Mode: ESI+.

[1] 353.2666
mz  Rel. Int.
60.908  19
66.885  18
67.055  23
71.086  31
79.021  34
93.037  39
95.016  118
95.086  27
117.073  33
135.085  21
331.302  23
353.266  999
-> Unknown. Retention 10.6 min.

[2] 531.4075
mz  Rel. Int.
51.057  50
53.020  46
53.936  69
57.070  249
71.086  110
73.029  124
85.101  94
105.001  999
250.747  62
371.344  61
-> Likely CCCCCCCCCCCCOC(=O)CCSCCC(=O)OCCCCCCC(O)CCCCC or a close isomer (C30H58O5S, [M+H]+). Likely class: Carboxylic acids and derivatives. (p = 0.83). Retention 11.3 min.
Ranked candidates for C30H58O5S [M+H]+: Didodecyl 3,3'-sulphinylbispropionate, CCCCCCCCCCCCOC(=O)CC[S+]([O-])CCC(=O)OCCCCCCCCCCCC: 0.30 | CCCCCCCCCCCCOC(=O)CCSCCC(=O)OCCCCCCC(O)CCCCC: 0.05 | CCCCCCCCCCCCOC(=O)CCSCC(O)C(=O)OCCCCCCCCCCCC: 0.04 | CC(C)CCCCCCCCCOC(=O)CC[S+]([O-])CCC(=O)OCCCCCCCCCC(C)C (in silico): 0.03 | CCCCCCCCCCCCOC(=O)CCSCCC(=O)OCCCCCCCCCCCCO (in silico): 0.03 | something else: 0.55

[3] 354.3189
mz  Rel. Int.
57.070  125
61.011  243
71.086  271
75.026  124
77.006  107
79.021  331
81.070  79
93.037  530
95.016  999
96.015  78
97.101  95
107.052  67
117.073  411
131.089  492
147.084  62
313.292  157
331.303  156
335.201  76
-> Unknown. Retention 10.6 min.

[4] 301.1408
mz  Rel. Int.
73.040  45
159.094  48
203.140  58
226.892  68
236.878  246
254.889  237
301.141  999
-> Ion formula probably C16H22NaO4+. Retention 10.6 min.

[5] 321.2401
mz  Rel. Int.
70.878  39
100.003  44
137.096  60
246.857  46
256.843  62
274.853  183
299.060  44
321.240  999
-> No annotation. Retention 10.6 min.

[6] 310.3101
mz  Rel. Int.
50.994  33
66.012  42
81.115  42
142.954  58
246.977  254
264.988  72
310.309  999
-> Composition C20H40NO+; not identified further. May be an in-source fragment. Retention 10.9 min.

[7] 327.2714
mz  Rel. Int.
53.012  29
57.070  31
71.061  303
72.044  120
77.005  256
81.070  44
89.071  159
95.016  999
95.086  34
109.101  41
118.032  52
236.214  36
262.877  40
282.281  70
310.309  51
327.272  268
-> Unknown. Retention 10.7 min.

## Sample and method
MS platform: Q Exactive
Run type: blank
Method: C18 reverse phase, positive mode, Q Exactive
Data set: CMI - SEED - Cecum Metabolomics
MassIVE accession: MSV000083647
